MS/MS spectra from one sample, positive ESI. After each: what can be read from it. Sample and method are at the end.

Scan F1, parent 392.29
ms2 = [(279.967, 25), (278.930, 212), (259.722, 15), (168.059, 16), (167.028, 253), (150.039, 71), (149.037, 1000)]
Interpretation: Likely siloxane background ion. A better scan would help confirm this. RT 297 s.

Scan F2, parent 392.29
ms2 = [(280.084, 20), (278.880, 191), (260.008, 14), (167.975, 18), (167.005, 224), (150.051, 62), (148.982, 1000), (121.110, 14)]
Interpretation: Likely siloxane background ion. A better scan would help confirm this. RT 293 s.

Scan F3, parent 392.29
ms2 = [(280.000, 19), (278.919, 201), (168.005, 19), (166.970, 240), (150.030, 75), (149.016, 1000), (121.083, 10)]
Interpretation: Likely siloxane background ion. A better scan would help confirm this. RT 306 s.

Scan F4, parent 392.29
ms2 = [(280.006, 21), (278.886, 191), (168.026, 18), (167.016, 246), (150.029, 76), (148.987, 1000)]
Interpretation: Likely siloxane background ion. A better scan would help confirm this. RT 325 s.

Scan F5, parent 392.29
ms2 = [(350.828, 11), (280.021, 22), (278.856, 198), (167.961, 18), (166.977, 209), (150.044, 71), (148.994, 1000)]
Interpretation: Likely siloxane background ion. A better scan would help confirm this. RT 331 s.

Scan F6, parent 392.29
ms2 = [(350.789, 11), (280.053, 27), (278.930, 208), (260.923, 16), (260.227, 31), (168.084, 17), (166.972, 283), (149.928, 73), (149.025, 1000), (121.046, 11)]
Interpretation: Likely siloxane background ion. A better scan would help confirm this. RT 309 s.

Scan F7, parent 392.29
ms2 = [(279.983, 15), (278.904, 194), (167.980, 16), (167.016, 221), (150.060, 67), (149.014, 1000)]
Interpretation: Likely siloxane background ion. A better scan would help confirm this. RT 317 s.

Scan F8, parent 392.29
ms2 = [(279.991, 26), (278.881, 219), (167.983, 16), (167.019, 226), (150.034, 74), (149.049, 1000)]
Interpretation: Likely siloxane background ion. A better scan would help confirm this. RT 320 s.

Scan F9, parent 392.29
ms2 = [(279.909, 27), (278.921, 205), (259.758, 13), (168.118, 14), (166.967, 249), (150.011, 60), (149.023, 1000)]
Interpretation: Likely siloxane background ion. A better scan would help confirm this. RT 305 s.

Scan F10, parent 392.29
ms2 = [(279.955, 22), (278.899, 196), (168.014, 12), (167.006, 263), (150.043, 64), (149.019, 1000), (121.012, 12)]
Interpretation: Likely siloxane background ion. A better scan would help confirm this. RT 289 s.

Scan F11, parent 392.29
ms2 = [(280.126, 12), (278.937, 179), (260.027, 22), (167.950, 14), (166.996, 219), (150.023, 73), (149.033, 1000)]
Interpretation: Likely siloxane background ion. A better scan would help confirm this. RT 296 s.

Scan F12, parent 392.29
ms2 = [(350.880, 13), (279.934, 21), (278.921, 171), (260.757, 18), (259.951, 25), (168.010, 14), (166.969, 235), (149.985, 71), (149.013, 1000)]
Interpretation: Likely siloxane background ion. A better scan would help confirm this. RT 326 s.

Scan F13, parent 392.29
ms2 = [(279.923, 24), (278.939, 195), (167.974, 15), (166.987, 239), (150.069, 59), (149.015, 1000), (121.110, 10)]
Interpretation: Likely siloxane background ion. A better scan would help confirm this. RT 301 s.

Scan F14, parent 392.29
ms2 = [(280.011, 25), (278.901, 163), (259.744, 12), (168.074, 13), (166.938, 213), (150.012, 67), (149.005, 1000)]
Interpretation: Likely siloxane background ion. A better scan would help confirm this. RT 291 s.

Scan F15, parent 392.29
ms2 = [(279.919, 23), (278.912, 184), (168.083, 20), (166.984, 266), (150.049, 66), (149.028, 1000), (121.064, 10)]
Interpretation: Likely siloxane background ion. A better scan would help confirm this. RT 310 s.

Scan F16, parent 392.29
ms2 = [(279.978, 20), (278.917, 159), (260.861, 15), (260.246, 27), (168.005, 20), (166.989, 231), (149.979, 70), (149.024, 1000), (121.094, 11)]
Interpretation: Likely siloxane background ion. A better scan would help confirm this. RT 313 s.

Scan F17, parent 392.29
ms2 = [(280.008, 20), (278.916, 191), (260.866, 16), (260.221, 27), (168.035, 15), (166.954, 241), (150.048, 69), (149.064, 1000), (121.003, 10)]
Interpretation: Likely siloxane background ion. A better scan would help confirm this. RT 328 s.

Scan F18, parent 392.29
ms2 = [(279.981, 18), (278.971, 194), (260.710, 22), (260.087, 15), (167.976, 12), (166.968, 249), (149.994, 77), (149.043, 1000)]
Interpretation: Likely siloxane background ion. RT 319 s.

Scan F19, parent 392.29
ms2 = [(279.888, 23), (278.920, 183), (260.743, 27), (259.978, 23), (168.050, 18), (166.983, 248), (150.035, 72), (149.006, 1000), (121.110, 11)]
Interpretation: Likely siloxane background ion. A better scan would help confirm this. RT 318 s.

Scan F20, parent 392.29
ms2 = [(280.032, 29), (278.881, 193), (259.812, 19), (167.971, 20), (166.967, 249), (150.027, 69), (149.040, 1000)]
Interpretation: Likely siloxane background ion. A better scan would help confirm this. RT 302 s.

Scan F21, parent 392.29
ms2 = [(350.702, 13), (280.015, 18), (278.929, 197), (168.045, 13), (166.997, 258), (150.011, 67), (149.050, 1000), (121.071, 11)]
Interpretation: Likely siloxane background ion. A better scan would help confirm this. RT 329 s.

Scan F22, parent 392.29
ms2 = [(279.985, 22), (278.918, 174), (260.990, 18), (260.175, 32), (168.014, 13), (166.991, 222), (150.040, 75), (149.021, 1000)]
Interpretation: Likely siloxane background ion. A better scan would help confirm this. RT 287 s.

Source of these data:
Source: Thalassiosira pseudonana
Instrument: Thermo Scientific LTQ FT Ultra
This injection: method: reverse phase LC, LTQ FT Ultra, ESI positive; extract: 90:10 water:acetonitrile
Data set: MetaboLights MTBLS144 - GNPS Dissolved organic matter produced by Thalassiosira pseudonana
Keywords: Thalassiosira pseudonana
